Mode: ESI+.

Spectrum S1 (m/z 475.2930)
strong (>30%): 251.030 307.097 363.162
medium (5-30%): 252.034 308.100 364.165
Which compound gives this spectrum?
Best ion formula, uncertain: C26H35N8O+. This ion alone may not settle the call. Much of the strong signal is not assigned to this ion. Elutes at 5.7 min.

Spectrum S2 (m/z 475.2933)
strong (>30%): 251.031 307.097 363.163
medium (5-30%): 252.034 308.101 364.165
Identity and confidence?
Best ion formula, uncertain: C26H35N8O+. This ion alone may not settle the call. Much of the strong signal is not assigned to this ion. Elutes at 5.6 min.

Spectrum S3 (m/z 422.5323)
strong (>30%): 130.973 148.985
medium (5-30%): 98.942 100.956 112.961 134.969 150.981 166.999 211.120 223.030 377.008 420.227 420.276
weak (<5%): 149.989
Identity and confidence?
Likely inorganic or metal-containing ion. Estimated probability 0.80. Elutes at 4.9 min.

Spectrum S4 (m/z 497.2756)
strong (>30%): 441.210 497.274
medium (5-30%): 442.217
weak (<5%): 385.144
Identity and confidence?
Best ion formula, uncertain: C27H37N4O5+. A better scan would help confirm this. Elutes at 5.8 min.

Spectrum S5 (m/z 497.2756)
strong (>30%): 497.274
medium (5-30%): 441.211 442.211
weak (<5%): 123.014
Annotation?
Best ion formula, uncertain: C27H37N4O5+. A better scan would help confirm this. Elutes at 5.9 min.

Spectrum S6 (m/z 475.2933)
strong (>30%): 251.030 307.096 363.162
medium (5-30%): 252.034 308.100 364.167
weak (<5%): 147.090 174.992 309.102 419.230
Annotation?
Best ion formula, uncertain: C26H35N8O+. This ion alone may not settle the call. Much of the strong signal is not assigned to this ion. Elutes at 5.6 min.

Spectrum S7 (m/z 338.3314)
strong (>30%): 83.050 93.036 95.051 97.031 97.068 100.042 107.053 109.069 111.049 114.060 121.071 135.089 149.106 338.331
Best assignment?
Small ions: 83.050 C5H7O+. No formula scored well. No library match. Elutes at 6.8 min.

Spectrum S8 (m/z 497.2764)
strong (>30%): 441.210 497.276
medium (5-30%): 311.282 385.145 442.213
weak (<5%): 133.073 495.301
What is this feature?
Best ion formula, uncertain: C27H37N4O5+. A better scan would help confirm this. Elutes at 5.8 min.

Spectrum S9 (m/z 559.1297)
strong (>30%): 559.129 [precursor]
medium (5-30%): 224.048 225.043 226.023 286.996 301.047 357.057
weak (<5%): 223.046 227.026 284.998 285.993 299.051 300.048 [C19H10NOS+] 356.060
Annotation?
Best ion formula, uncertain: C26H25ClN6NaO3S+. A better scan would help confirm this. Estimated probability 0.69. Elutes at 6.2 min.
Structure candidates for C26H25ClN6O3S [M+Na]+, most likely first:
- N#CCCN(C1CCCC1)S(=O)(=O)c1ccc(Nc2ncc3c(n2)-c2ccc(Cl)cc2NC(=O)C3)cc1 (0.08)
- [C-]#[N+]CCN(C1CCCC1)S(=O)(=O)c1ccc(Nc2ncc3c(n2)-c2ccc(Cl)cc2NC(=O)C3)cc1 (0.03)
- not listed (0.89)

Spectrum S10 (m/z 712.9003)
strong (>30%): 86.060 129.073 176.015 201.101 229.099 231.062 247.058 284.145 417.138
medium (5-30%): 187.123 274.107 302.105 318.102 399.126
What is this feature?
Small ions: 86.060 C4H8NO+. No formula scored well. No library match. Elutes at 4.8 min.

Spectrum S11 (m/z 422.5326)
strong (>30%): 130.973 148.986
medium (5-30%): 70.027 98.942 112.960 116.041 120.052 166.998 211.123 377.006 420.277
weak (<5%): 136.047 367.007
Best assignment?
Likely inorganic or metal-containing ion. Estimated probability 0.80. Elutes at 4.3 min.

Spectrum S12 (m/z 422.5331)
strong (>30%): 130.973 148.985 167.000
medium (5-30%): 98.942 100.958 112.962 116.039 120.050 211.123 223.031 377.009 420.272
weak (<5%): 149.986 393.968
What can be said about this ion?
Likely inorganic or metal-containing ion. Estimated probability 0.80. Elutes at 4.9 min.

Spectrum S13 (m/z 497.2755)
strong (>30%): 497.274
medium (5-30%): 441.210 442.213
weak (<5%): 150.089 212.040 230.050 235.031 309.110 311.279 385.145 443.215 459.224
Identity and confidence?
Best ion formula, uncertain: C26H34N8NaO+. A better scan would help confirm this. Elutes at 5.7 min.

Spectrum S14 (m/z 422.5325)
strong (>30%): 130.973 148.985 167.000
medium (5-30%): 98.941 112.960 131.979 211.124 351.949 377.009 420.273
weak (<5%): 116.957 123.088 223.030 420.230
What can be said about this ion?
Likely inorganic or metal-containing ion. Estimated probability 0.80. Elutes at 4.8 min.

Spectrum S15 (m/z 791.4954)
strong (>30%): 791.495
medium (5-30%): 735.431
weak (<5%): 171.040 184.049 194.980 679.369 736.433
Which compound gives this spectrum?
Precursor loses C4H8 to 735.431. Small ions: 171.040 C6H7N2O4+. No formula scored well. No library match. Elutes at 7.0 min.

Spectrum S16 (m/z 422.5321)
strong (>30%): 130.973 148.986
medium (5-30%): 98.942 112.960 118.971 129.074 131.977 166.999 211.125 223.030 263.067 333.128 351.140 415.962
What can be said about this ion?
Likely inorganic or metal-containing ion. Estimated probability 0.80. Elutes at 4.3 min.

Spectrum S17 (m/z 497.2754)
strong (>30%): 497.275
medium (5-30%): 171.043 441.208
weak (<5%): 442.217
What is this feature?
Best ion formula, uncertain: C27H37N4O5+. A better scan would help confirm this. Elutes at 5.9 min.

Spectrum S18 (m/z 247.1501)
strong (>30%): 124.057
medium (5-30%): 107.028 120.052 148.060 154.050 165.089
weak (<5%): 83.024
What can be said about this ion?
No formula scored well. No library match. Elutes at 6.8 min.

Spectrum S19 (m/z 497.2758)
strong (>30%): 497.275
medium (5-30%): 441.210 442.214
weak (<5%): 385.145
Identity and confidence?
Best ion formula, uncertain: C27H37N4O5+. A better scan would help confirm this. Elutes at 5.9 min.

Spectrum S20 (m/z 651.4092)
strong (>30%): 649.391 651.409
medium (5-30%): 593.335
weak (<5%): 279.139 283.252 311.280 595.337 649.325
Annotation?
Best ion formula, uncertain: C34H60NaO10+. A better scan would help confirm this. Elutes at 6.6 min.

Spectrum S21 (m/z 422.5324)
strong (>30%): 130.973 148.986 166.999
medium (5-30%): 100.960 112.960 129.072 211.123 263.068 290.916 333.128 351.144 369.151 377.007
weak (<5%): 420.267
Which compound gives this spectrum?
Likely inorganic or metal-containing ion. Estimated probability 0.80. Elutes at 4.3 min.

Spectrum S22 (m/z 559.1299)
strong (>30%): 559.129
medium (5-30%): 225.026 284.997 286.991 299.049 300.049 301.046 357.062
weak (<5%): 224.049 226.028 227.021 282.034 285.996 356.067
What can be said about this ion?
Best ion formula, uncertain: C26H25ClN6NaO3S+. A better scan would help confirm this. Estimated probability 0.69. Elutes at 6.2 min.
Structure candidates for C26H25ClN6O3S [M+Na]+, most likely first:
- N#CCCN(C1CCCC1)S(=O)(=O)c1ccc(Nc2ncc3c(n2)-c2ccc(Cl)cc2NC(=O)C3)cc1 (0.08)
- [C-]#[N+]CCN(C1CCCC1)S(=O)(=O)c1ccc(Nc2ncc3c(n2)-c2ccc(Cl)cc2NC(=O)C3)cc1 (0.03)
- not listed (0.89)

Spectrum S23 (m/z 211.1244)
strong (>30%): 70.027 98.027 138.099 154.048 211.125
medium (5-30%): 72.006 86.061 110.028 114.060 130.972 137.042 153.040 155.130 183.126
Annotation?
No formula scored well. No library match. Elutes at 4.6 min.

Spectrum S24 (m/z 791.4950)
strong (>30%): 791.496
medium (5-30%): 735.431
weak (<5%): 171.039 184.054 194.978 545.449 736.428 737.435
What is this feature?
Precursor loses C4H8 to 735.431. Small ions: 171.039 C6H7N2O4+. No formula scored well. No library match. Elutes at 7.0 min.

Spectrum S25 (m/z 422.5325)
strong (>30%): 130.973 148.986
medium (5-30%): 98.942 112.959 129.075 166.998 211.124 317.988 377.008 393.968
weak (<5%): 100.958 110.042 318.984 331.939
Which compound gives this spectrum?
Likely inorganic or metal-containing ion. Estimated probability 0.80. Elutes at 4.9 min.

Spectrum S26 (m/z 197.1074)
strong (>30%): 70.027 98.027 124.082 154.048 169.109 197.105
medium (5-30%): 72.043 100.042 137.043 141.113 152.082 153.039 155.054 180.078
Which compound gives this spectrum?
No formula scored well. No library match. Elutes at 5.2 min.

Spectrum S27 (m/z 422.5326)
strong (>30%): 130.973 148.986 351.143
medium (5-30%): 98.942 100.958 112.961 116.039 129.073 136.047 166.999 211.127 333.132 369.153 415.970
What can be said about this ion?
Likely inorganic or metal-containing ion. A better scan would help confirm this. Estimated probability 0.78. Elutes at 4.2 min.

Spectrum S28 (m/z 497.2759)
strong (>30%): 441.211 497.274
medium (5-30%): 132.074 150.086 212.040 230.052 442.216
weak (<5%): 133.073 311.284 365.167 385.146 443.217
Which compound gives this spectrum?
Best ion formula, uncertain: C26H34N8NaO+. A better scan would help confirm this. Elutes at 5.7 min.

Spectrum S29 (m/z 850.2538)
strong (>30%): 299.050 355.061 356.061 [C14H14NO10+] 359.018
medium (5-30%): 223.046 225.024 [C6H9O9+] 281.038 284.996 [C6H7NO12+•] 357.058 360.021 371.092 [C23H15O5+] 372.093 429.082 [C21H17O10+] 445.112 [C22H21O10+]
Identity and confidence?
Best ion formula, uncertain: C42H44NO18+. This ion alone may not settle the call. Estimated probability 0.77. Elutes at 7.6 min.

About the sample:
Organism: Bacillus sp.
Instrument: impact HD
Material: culture extract of skin isolate
Extract: SPE HLB, 100% MeOH elution
Medium: TSB
Setting: human skin isolate
Study: Human Skin Microbiome Isolates
